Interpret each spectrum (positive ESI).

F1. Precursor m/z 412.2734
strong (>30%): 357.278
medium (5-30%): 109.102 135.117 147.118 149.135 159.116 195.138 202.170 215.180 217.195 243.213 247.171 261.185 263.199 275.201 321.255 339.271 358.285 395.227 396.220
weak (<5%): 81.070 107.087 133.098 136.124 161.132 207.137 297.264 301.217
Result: Low-mass fragments fit 159.116 C12H15+, 135.117 C10H15+, 109.102 C8H13+. It comes off at 5.9 min.

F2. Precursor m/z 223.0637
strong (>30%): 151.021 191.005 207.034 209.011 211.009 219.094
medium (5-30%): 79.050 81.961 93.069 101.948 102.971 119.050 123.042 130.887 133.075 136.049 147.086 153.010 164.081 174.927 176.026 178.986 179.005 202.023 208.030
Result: Tentative composition C9H19S3+. This scan alone may not settle the call. Some main peaks are unassigned, so the spectrum may be mixed. It comes off at 4.5 min.

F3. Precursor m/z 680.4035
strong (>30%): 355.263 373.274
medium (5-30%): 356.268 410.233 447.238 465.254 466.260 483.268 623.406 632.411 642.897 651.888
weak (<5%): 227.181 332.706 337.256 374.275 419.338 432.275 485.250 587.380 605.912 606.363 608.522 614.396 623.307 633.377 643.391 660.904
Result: Tentative composition C36H58NO11+. This scan alone may not settle the call. It comes off at 4.9 min.
Peaks:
- 447.238: C25H35O7+
- 432.275: C25H38NO5+
- 373.274: C24H37O3+
- 355.263: C24H35O2+

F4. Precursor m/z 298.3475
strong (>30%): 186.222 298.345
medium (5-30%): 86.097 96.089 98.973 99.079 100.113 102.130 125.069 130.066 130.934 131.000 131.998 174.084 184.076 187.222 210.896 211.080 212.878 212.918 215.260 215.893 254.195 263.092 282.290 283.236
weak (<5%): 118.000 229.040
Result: Tentative composition C20H44N+. It comes off at 5.8 min.

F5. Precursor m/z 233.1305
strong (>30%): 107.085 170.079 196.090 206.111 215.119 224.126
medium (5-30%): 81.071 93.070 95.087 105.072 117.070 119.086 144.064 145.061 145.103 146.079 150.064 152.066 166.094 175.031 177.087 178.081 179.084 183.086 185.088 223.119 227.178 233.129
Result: Neutral losses: H2O to 215.119. Low-mass fragments fit 119.086 C9H11+, 117.070 C9H9+, 93.070 C7H9+. It comes off at 4.9 min.

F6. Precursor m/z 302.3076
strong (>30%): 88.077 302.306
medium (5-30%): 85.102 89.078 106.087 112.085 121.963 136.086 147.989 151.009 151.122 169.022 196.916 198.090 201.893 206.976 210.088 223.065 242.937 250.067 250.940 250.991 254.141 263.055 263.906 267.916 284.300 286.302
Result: Low-mass fragments fit 85.102 C6H13+. It comes off at 5.1 min.

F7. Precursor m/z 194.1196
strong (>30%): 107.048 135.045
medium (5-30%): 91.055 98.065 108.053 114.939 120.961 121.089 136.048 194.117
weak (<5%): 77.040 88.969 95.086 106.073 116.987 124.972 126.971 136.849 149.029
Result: Neutral losses: C3H9N to 135.045. Low-mass fragments fit 91.055 C7H7+. It comes off at 6.1 min.

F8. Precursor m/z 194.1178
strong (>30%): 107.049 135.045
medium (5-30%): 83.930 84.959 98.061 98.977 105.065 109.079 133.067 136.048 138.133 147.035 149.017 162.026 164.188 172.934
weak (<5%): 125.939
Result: The ion is C11H16NO2+. This scan alone may not settle the call. It comes off at 5.3 min.
Peaks:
- 135.045: C8H7O2+ (C3H9N lost)
- 107.049: C7H7O+ (C4H9NO lost)
- 98.061: C5H8NO+ (C6H8O lost)

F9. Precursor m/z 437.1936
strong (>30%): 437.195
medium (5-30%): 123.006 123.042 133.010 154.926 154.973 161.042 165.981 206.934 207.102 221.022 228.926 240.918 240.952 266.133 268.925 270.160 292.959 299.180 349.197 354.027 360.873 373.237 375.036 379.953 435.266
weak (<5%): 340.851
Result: Tentative composition C24H30NaO6+. It comes off at 5.5 min.

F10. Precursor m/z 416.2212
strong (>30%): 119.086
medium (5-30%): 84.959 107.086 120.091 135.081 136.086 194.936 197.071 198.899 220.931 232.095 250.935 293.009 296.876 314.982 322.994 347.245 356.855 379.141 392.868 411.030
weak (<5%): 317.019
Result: Low-mass fragments fit 136.086 C7H10N3+, 135.081 C9H11O+, 119.086 C9H11+, 107.086 C8H11+. It comes off at 5.6 min.

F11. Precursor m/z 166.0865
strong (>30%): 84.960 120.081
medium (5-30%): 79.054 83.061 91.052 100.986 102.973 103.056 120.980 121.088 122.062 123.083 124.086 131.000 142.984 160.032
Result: The ion is C9H12NO2+. This scan alone may not settle the call. Some main peaks are unassigned, so the spectrum may be mixed. It comes off at 5.4 min.

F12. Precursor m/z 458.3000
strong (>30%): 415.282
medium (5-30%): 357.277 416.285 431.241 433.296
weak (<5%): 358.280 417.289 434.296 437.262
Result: Formula candidates: C26H40N3O4+, score 0.14. It comes off at 6.0 min.

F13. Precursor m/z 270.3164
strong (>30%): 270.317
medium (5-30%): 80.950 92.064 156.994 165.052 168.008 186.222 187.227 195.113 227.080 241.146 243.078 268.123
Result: Tentative composition C18H40N+. It comes off at 6.1 min.

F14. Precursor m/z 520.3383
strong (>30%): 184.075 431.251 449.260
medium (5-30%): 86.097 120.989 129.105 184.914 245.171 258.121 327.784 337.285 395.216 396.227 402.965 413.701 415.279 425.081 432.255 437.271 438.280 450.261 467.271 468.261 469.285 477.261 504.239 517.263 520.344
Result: Tentative composition C26H51NO7P+. It comes off at 6.0 min.

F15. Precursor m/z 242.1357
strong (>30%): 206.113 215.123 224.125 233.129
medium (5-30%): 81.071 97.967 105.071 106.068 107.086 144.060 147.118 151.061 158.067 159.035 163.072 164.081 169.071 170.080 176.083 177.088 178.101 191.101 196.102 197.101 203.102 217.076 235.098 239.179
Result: Neutral losses: H2O to 224.125. It comes off at 4.9 min.

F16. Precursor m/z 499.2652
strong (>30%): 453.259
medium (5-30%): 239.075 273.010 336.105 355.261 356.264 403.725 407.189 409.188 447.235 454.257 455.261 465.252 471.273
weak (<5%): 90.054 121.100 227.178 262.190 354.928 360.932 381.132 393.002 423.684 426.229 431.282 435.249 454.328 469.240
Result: Tentative composition C27H40NaO7+. This scan alone may not settle the call. It comes off at 4.9 min.
Peaks:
- 471.273: C26H40NaO6+ (CO lost)
- 453.259: C26H38NaO5+ (CH2O2 lost)
- 431.282: C26H39O5+ (CHNaO2 lost)
- 355.261: C22H36NaO2+

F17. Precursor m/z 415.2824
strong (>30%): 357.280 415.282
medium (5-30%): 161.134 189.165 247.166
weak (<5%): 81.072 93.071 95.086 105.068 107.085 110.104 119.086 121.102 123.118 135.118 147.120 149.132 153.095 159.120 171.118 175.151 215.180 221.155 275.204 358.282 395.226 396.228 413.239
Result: [M+Na]+ of C24H40O4; a weak lead is Deoxycholic acid, CC(CCC(=O)O)C1CCC2C3CCC4CC(O)CCC4(C)C3CC(O)C12C or something close to it. Likely class: Steroids and steroid derivatives. It comes off at 5.9 min.
Ranked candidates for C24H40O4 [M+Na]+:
- 7% Deoxycholic acid, CC(CCC(=O)O)C1CCC2C3CCC4CC(O)CCC4(C)C3CC(O)C12C
- 5% Hyodeoxycholic acid, CC(CCC(=O)O)C1CCC2C3CC(O)C4CC(O)CCC4(C)C3CCC12C
- 5% ChenoDeoxyCholic acid, CC(CCC(=O)O)C1CCC2C3C(O)CC4CC(O)CCC4(C)C3CCC12C
- 83% not listed
Peaks:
- 415.282: precursor
- 357.280: C24H37O2+ (H3NaO2 lost)
- 247.166: C14H24NaO2+
- 221.155: C14H21O2+
- 215.180: C16H23+
- 189.165: C14H21+
- 149.132: C11H17+
- 121.102: C9H13+
- 119.086: C9H11+
- 107.085: C8H11+
- 95.086: C7H11+
- 93.071: C7H9+

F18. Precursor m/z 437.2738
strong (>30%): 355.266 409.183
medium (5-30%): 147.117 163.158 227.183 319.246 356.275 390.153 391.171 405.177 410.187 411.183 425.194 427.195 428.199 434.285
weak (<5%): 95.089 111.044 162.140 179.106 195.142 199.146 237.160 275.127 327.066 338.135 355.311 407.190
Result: Tentative composition C25H41O4S+. This scan alone may not settle the call. It comes off at 4.9 min.
Peaks:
- 355.266: C21H39O2S+ (C4H2O2 lost)
- 319.246: C21H35S+
- 227.183: C14H27S+
- 179.106: C11H15O2+
- 147.117: C11H15+

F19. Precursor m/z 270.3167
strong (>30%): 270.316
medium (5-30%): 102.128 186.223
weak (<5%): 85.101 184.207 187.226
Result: The ion is C18H40N+. This scan alone may not settle the call. It comes off at 5.4 min.

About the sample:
MS platform: maXis
Study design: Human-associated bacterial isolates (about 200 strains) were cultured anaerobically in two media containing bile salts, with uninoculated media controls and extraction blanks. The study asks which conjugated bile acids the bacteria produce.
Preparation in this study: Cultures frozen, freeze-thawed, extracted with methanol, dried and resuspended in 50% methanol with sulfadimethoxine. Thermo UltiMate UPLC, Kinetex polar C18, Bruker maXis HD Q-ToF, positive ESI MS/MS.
Extract: methanol
Method: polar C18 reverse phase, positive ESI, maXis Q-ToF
Time: 72 h anaerobic incubation
Run type: medium control
Title: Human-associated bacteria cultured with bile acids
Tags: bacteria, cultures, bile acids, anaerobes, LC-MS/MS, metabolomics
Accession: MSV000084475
